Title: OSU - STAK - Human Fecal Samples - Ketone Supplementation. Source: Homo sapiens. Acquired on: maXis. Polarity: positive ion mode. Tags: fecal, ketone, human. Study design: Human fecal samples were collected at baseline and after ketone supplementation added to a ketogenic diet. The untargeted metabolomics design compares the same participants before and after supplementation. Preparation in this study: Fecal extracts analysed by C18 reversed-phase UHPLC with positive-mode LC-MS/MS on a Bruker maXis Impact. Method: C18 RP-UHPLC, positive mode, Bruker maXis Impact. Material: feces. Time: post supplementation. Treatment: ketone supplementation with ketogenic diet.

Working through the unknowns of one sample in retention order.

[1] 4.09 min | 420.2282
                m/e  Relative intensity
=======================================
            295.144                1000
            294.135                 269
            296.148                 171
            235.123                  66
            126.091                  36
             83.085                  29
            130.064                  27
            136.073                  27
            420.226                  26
Best ion formula, uncertain: C25H30N3O3+. Estimated probability 0.71.
Annotated peaks: 235.123 C16H15N2+; 294.135 C18H18N2O2+•; 295.144 C18H19N2O2+; 420.226 C25H30N3O3+ precursor

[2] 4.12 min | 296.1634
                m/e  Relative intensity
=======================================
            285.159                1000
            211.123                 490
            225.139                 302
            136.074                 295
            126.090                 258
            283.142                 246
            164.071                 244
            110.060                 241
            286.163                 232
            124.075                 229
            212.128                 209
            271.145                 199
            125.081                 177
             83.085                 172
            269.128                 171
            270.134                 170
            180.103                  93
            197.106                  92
Low-mass fragments fit 125.081 C5H9N4+, 110.060 C6H8NO+, 83.085 C6H11+.

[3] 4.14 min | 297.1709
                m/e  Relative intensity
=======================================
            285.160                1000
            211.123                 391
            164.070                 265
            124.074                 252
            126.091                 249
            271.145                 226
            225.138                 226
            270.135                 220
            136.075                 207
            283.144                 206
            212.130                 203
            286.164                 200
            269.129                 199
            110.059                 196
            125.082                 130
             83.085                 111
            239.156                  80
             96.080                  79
Low-mass fragments fit 96.080 C6H10N+, 83.085 C6H11+.

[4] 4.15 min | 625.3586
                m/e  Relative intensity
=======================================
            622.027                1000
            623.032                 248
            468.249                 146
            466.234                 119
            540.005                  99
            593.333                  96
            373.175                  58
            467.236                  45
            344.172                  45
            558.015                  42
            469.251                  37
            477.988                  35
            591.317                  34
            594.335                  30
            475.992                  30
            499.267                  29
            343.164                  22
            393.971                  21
Composition C34H49N4O7+; not identified further. A better scan would help confirm this. Some main peaks are unassigned, so the spectrum may be mixed.

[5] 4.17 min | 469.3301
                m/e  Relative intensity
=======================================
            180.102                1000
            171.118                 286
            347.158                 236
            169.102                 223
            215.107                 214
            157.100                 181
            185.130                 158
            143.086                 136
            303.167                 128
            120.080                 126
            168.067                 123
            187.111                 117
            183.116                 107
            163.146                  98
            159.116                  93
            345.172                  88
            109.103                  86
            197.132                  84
Low-mass fragments fit 159.116 C12H15+, 157.100 C12H13+, 143.086 C11H11+, 120.080 C8H10N+.

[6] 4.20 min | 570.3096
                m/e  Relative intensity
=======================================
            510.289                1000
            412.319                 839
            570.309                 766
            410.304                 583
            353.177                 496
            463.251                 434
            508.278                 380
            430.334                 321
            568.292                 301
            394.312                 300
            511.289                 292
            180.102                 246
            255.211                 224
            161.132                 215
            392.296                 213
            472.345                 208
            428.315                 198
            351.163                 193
Ion C29H48NO8S+, likely [M+H]+ of C29H47NO8S; structure open. Estimated probability 0.79.
Annotated peaks: 161.132 C12H17+; 180.102 C10H14NO2+; 255.211 C19H27+; 351.163 C19H27O4S+; 353.177 C19H29O4S+; 394.312 C24H44NOS+; 410.304 C27H40NO2+; 412.319 C27H42NO2+; 428.315 C27H42NO3+; 463.251 C26H39O5S+; 510.289 C27H44NO6S+ (loss of C2H4O2); 570.309 C29H48NO8S+ precursor

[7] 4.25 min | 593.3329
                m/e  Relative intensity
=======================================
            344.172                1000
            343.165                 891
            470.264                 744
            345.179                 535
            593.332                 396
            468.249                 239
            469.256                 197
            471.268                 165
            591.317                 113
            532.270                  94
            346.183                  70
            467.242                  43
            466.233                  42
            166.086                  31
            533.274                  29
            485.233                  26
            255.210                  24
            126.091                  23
Ion C33H45N4O6+, likely [M+H]+ of C33H44N4O6; structure open. Estimated probability 0.87.
Possible structures for C33H44N4O6 [M+H]+ (probability): CCC1=C(C)C(=O)NC1CC1=NC(=Cc2[nH]c(CC3NC(=O)C(CC)C3C)c(C)c2CCC(=O)O)C(CCC(=O)O)=C1C (in silico) (0.12); CCC=C(C)C(Cc1[nH]c(C=C2N=C(CC3NC(=O)C(C)=C3CC)C(C)=C2CCC(=O)O)c(CCC(=O)O)c1C)NC=O (0.04); not listed (0.84)
Annotated peaks: 343.165 C19H23N2O4+; 344.172 C19H24N2O4+•; 345.179 C19H25N2O4+; 466.233 C26H32N3O5+; 467.242 C28H35O6+; 468.249 C26H34N3O5+; 470.264 C26H36N3O5+; 532.270 C32H38NO6+ (loss of CH7N3); 593.332 C33H45N4O6+ precursor

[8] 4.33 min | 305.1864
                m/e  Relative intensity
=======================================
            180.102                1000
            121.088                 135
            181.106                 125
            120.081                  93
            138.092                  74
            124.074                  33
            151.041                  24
Ion C17H25N2O3+, likely [M+H]+ of C17H24N2O3; structure open. A better scan would help confirm this. Estimated probability 0.72.
Annotated peaks: 120.081 C8H10N+; 121.088 C8H11N+•; 138.092 C8H12NO+; 180.102 C10H14NO2+

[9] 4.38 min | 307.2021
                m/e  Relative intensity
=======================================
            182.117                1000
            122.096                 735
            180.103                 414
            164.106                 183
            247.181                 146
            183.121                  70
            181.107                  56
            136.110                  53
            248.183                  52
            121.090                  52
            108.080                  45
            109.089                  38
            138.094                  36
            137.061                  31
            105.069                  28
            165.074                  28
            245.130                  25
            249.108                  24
Best ion formula, uncertain: C17H27N2O3+. Estimated probability 0.51.
Annotated peaks: 108.080 C7H10N+; 122.096 C8H12N+; 164.106 C10H14NO+; 180.103 C10H14NO2+; 182.117 C10H16NO2+; 247.181 C15H23N2O+ (loss of C2H4O2)

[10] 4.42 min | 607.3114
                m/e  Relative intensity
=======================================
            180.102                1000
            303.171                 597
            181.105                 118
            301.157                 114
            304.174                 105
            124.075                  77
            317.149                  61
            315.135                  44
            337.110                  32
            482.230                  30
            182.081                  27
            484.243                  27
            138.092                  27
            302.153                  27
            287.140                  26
Ion C33H43N4O7+, likely [M+H]+ of C33H42N4O7; structure open. Likely class: Tetrapyrroles and derivatives. Estimated probability 0.88.
Annotated peaks: 124.075 C7H10NO+; 180.102 C10H14NO2+; 301.157 C22H21O+; 303.171 C17H23N2O3+; 315.135 C17H19N2O4+; 317.149 C17H21N2O4+

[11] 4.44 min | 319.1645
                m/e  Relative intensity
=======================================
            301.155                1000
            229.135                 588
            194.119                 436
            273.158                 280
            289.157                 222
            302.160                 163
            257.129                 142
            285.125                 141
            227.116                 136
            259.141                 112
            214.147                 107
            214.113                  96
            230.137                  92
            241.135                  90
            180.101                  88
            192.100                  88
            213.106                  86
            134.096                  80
Precursor loses CH2O2 to 273.158, C2H4O2 to 259.141. Low-mass fragments fit 134.096 C9H12N+.

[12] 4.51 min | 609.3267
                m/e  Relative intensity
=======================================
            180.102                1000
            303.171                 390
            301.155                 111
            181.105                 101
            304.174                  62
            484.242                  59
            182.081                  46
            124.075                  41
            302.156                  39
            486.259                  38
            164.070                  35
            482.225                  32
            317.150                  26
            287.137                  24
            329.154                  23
Ion C33H45N4O7+, likely [M+H]+ of C33H44N4O7; structure open. Estimated probability 0.84.
Possible structures for C33H44N4O7 [M+H]+ (probability): CCC1=C(C)C(Cc2[nH]c(Cc3[nH]c(CC4NC(=O)C(C)=C4CCO)c(C)c3CCC(=O)O)c(CCC(=O)O)c2C)NC1=O (0.30); CC=C1C(=O)NC(Cc2[nH]c(Cc3[nH]c(=CC4NC(=O)C(C)C4CC)c(=CO)c3CCC(=O)O)c(CCC(=O)O)c2C)C1C (0.04); CCC1C(=O)NC(Cc2[nH]c(Cc3[nH]c(C=C4NC(=O)C(C)C4CC)c(C)c3CCC(=O)O)c(CCC(=O)O)c2C)C1=CO (0.04); not listed (0.62)
Annotated peaks: 124.075 C7H10NO+; 180.102 C10H14NO2+; 182.081 C9H12NO3+; 301.155 C17H21N2O3+; 303.171 C17H23N2O3+; 484.242 C26H34N3O6+

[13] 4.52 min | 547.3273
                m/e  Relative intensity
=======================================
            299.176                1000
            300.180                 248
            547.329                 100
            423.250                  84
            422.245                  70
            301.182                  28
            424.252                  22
Ion C32H43N4O4+, likely [M+H]+ of C32H42N4O4; structure open. Estimated probability 0.80.
Annotated peaks: 299.176 C18H23N2O2+; 547.329 C32H43N4O4+ precursor

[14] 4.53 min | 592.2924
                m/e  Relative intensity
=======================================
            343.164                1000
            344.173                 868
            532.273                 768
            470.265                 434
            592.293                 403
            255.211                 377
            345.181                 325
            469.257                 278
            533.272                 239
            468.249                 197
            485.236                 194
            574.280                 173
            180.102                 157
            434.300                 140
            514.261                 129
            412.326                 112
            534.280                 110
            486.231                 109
Ion C29H47NNaO8S+, likely [M+Na]+ of C29H47NO8S; structure open. This ion alone may not settle the call. Estimated probability 0.83.
Annotated peaks: 180.102 C10H14NO2+; 255.211 C19H27+; 344.173 C13H30NO7S+; 485.236 C28H37O5S+; 486.231 C27H36NO5S+; 532.273 C29H42NO6S+ (loss of H5NaO2); 574.280 C29H45NNaO7S+ (loss of H2O); 592.293 C29H47NNaO8S+ precursor

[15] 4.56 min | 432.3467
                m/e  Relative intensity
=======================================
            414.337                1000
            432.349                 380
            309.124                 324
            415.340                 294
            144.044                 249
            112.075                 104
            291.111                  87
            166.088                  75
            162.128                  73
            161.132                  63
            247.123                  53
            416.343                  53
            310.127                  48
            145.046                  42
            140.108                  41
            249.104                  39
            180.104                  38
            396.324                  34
Tentatively Peimine, CC1CCC2N(C1)CC1C3CC4C(CC(O)C5CC(O)CCC54C)C3CCC1C2(C)O (C27H45NO3, [M+H]+). Likely class: Steroids and steroid derivatives. Estimated probability 0.52.
Possible structures for C27H45NO3 [M+H]+ (probability): Peimine, CC1CCC2N(C1)CC1C3CC4C(CC(O)C5CC(O)CCC54C)C3CCC1C2(C)O (0.52); CC1CNC2C(C)C3C(CC4C5CCC6CC(O)CCC6(C)C5CCC43C)OC2(O)C1 (0.13); CC1CCC2C(C)C3CC(O)C4C(CC5C4CC(O)C4CC(O)CCC45C)C3CN2C1 (0.05); not listed (0.30)
Annotated peaks: 112.075 C6H10NO+; 140.108 C8H14NO+; 144.044 C9H6NO+; 161.132 C12H17+; 162.128 C11H16N+; 414.337 C27H44NO2+ (loss of H2O); 432.349 C27H46NO3+ precursor
